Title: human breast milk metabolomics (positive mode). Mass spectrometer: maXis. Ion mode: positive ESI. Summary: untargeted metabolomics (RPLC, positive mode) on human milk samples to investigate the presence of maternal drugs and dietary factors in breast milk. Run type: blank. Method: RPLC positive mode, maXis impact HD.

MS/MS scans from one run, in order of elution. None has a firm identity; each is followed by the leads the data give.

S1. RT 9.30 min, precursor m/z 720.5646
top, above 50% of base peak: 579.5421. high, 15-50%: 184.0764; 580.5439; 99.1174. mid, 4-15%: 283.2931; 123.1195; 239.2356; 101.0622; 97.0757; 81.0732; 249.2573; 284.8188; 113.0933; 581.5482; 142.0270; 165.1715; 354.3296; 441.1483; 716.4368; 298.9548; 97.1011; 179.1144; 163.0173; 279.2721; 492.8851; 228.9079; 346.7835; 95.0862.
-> Neutral losses: C2H8NO4P to 579.5421. Small ions: 99.1174 C7H15+, 97.1011 C7H13+, 95.0862 C7H11+. Ranked ion formulas (unconfirmed): C39H78NO10+ (score 0.29, explains 55%). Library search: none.

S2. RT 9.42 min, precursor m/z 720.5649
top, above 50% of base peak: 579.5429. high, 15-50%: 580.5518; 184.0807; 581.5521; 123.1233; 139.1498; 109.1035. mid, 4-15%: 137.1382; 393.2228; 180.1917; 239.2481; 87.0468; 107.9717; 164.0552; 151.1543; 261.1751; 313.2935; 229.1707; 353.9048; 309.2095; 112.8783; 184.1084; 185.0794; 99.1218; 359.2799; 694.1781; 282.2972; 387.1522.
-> Neutral losses: C2H8NO4P to 579.5429. Small ions: 139.1498 C10H19+. Formula: undetermined. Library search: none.

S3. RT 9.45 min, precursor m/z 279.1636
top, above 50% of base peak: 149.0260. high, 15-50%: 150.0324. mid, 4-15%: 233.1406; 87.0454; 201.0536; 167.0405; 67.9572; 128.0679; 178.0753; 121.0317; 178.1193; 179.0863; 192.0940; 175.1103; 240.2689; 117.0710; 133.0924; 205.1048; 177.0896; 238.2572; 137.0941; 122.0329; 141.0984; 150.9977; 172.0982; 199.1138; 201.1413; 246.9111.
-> Small ions: 87.0454 C4H7O2+. Ranked ion formulas (unconfirmed): C13H27O4S+ (score 0.12, explains 44%). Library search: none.

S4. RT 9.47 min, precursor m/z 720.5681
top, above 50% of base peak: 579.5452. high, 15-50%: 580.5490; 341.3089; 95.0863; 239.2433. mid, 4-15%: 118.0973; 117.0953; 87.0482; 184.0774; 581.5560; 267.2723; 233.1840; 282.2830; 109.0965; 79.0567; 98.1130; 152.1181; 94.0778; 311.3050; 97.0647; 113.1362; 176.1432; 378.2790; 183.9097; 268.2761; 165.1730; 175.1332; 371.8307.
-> Neutral losses: C2H8NO4P to 579.5452. Small ions: 118.0973 C4H12N3O+, 95.0863 C7H11+. Formula: undetermined. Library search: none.

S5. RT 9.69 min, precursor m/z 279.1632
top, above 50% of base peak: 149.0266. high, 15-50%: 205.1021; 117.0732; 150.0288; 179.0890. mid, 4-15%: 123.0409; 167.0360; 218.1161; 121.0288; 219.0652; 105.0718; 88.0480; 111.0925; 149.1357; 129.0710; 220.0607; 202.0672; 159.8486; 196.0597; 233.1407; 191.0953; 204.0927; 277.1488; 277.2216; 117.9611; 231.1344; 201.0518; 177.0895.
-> Small ions: 129.0710 C10H9+, 111.0925 C6H11N2+. Ranked ion formulas (unconfirmed): C13H27O4S+ (score 0.16, explains 42%). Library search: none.

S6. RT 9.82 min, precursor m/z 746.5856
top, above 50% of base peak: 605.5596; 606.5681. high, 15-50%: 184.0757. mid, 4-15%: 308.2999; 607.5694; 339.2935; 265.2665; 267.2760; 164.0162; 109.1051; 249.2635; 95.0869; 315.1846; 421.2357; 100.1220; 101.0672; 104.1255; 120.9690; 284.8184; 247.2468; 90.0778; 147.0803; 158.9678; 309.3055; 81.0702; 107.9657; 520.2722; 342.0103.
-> Small ions: 95.0869 C7H11+, 81.0702 C6H9+. Formula: undetermined. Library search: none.

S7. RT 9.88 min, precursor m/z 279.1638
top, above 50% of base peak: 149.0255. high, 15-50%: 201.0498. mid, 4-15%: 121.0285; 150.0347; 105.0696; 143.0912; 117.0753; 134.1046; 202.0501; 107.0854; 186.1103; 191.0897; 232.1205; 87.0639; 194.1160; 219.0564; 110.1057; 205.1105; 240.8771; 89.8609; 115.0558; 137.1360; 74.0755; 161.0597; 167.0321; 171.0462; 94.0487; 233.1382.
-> Ranked ion formulas (unconfirmed): C13H27O4S+ (score 0.10, explains 44%). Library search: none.

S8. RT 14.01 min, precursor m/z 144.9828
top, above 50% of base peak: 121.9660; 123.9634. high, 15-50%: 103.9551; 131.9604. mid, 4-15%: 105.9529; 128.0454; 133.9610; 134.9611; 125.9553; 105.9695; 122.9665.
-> Likely inorganic or metal-containing ion. Estimated probability 0.80.
